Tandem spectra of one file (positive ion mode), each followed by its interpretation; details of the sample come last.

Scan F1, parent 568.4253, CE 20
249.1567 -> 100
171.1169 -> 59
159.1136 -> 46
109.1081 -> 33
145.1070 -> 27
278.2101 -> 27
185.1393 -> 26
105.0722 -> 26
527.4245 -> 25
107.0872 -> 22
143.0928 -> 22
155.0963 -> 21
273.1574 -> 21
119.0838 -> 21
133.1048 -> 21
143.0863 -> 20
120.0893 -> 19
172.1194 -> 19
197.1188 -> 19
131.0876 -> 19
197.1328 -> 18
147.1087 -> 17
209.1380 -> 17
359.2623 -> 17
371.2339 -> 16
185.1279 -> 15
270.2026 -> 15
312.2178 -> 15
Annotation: Small ions: 143.0863 C11H11+, 107.0872 C8H11+. No formula scored well. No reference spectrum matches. Elutes at 218 s.

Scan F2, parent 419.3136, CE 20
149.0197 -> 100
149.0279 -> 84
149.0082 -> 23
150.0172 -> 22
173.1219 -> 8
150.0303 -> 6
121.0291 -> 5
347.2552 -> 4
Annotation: Main product ions: 347.2552 C22H35O3+, 121.0291 C7H5O2+. Composition C26H43O4+; not identified further. Some main peaks are unassigned, so the spectrum may be mixed. Elutes at 219 s.

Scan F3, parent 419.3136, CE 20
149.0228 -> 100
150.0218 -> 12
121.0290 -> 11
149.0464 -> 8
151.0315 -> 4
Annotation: Ion C26H43O4+, likely [M+H]+ of C26H42O4; structure open. A better scan would help confirm this. (p = 0.89). Elutes at 220 s.
Ranked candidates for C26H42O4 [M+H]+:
- Diisononyl phthalate, CC(C)CCCCCCOC(=O)c1ccccc1C(=O)OCCCCCCC(C)C 13%
- bis(2,3-dimethylheptan-2-yl) benzene-1,2-dicarboxylate, CCCCC(C)C(C)(C)OC(=O)c1ccccc1C(=O)OC(C)(C)C(C)CCCC 5%
- 2-(16-methylheptadecoxycarbonyl)benzoic acid, CC(C)CCCCCCCCCCCCCCCOC(=O)c1ccccc1C(=O)O 3%
- none of these 79%

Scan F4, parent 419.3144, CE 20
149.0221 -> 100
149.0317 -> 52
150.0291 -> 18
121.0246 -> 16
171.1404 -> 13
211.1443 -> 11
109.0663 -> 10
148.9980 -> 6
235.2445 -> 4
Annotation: Main product ions: 235.2445 C17H31+, 149.0221 C8H5O3+, 109.0663 C7H9O+. Ion C26H43O4+, likely [M+H]+ of C26H42O4; structure open. Some main peaks are unassigned, so the spectrum may be mixed. Elutes at 221 s.

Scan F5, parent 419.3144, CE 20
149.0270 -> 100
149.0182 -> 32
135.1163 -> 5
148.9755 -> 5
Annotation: Composition C26H43O4+; not identified further. Some main peaks are unassigned, so the spectrum may be mixed. Elutes at 221 s.

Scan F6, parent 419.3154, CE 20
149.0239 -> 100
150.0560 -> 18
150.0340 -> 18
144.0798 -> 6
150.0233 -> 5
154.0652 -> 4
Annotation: Ion C26H43O4+, likely [M+H]+ of C26H42O4; structure open. A better scan would help confirm this. (p = 0.91). Elutes at 221 s.
Ranked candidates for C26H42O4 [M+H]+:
- Diisononyl phthalate, CC(C)CCCCCCOC(=O)c1ccccc1C(=O)OCCCCCCC(C)C 30%
- Octyl decyl phthalate, CCCCCCCCCCOC(=O)c1ccccc1C(=O)OCCCCCCCC 3%
- Dinonyl phthalate, CCCCCCCCCOC(=O)c1ccccc1C(=O)OCCCCCCCCC 3%
- none of these 64%

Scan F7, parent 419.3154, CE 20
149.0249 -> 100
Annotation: Ion C26H43O4+, likely [M+H]+ of C26H42O4; structure open. Class: Benzene and substituted derivatives. (p = 0.95). Elutes at 222 s.
Ranked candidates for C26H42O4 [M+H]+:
- Diisononyl phthalate, CC(C)CCCCCCOC(=O)c1ccccc1C(=O)OCCCCCCC(C)C 30%
- Octyl decyl phthalate, CCCCCCCCCCOC(=O)c1ccccc1C(=O)OCCCCCCCC 3%
- Dinonyl phthalate, CCCCCCCCCOC(=O)c1ccccc1C(=O)OCCCCCCCCC 3%
- none of these 64%

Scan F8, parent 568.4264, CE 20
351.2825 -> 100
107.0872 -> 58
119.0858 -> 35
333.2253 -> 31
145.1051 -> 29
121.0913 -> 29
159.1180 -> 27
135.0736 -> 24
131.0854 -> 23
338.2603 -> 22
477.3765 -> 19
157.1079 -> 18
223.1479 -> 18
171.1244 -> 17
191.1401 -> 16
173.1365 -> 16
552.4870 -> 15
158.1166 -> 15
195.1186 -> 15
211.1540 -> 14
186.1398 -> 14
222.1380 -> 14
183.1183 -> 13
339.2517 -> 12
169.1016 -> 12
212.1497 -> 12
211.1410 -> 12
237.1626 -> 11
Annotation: Small ions: 169.1016 C13H13+, 119.0858 C9H11+. No formula scored well. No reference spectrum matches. Elutes at 227 s.

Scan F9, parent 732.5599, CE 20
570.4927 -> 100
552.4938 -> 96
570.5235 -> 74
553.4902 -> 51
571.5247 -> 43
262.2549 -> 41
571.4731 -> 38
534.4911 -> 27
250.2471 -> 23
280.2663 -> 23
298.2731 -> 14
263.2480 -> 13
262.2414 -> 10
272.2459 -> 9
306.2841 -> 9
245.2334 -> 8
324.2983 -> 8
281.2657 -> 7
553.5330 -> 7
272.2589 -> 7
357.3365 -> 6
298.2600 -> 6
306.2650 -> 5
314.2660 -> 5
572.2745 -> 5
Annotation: Main product ions: 570.5235 C38H68NO2+, 570.4927 C37H64NO3+, 552.4938 C34H66NO4+. A weak lead: HexCer 34:1;O4, C40H77NO10, [M+H]+. (p = 0.58). Elutes at 228 s.

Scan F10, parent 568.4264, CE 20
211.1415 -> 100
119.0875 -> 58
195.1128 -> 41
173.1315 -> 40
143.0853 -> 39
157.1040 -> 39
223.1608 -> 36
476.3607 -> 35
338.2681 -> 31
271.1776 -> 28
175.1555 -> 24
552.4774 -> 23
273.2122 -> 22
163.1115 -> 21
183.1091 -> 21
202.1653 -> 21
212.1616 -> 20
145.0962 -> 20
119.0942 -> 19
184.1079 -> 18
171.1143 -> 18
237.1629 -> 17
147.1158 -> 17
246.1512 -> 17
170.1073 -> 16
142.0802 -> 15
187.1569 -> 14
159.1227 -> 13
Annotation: Small ions: 159.1227 C6H15N4O+, 145.0962 C6H13N2O2+. No formula scored well. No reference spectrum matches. Elutes at 228 s.

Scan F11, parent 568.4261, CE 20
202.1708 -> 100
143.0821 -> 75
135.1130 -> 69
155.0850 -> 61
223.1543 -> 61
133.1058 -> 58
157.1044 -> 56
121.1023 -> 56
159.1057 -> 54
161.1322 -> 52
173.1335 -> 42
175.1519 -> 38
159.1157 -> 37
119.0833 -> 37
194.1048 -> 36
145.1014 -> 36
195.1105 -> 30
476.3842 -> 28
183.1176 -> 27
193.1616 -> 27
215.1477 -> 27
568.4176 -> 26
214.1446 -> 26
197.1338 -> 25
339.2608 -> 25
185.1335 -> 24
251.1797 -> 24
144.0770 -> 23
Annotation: Small ions: 145.1014 C11H13+, 121.1023 C9H13+. No formula scored well. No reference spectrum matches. Elutes at 229 s.

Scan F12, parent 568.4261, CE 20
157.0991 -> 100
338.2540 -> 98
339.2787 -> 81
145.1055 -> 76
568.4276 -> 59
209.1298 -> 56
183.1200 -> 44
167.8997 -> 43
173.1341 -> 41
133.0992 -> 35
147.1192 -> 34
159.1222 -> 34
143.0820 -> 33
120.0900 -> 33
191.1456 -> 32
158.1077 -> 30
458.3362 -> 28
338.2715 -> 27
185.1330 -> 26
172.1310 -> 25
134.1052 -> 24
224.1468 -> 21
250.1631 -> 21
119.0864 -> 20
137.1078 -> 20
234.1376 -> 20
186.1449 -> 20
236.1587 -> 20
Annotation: Small ions: 137.1078 C8H13N2+, 119.0864 C9H11+. No formula scored well. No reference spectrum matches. Elutes at 230 s.

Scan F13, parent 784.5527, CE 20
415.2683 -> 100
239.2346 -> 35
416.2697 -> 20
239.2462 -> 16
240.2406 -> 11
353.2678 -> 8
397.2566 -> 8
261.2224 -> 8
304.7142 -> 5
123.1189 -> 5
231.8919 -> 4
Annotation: Tentative composition C41H79NNaO11+. Another ion of the same compound would help confirm this. (p = 0.63). Elutes at 230 s.

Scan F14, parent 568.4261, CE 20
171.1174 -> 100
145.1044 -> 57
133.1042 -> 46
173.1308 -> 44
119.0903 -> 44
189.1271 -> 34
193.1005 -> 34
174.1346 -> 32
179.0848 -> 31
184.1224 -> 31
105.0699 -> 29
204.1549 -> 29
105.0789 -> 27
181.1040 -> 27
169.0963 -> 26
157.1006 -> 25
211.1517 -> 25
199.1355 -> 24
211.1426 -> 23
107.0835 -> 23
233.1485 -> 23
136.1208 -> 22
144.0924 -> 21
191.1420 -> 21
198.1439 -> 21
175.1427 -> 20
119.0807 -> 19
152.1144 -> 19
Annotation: Small ions: 171.1174 C13H15+, 119.0807 C4H11N2O2+. No formula scored well. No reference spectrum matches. Elutes at 231 s.

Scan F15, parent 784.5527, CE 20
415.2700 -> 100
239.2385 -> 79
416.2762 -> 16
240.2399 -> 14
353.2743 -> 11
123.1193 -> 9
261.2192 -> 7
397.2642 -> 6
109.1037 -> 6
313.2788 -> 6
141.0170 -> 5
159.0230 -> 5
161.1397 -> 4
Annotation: Tentative composition C41H79NNaO11+. Another ion of the same compound would help confirm this. (p = 0.53). Elutes at 231 s.

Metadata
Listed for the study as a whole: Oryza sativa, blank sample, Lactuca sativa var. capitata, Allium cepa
MS platform: Waters Xevo G2 Q-Tof
This injection: tissue: fruit storage parenchyma(fruit flesh); organism: Cucurbita pepo var. melopepo
Study: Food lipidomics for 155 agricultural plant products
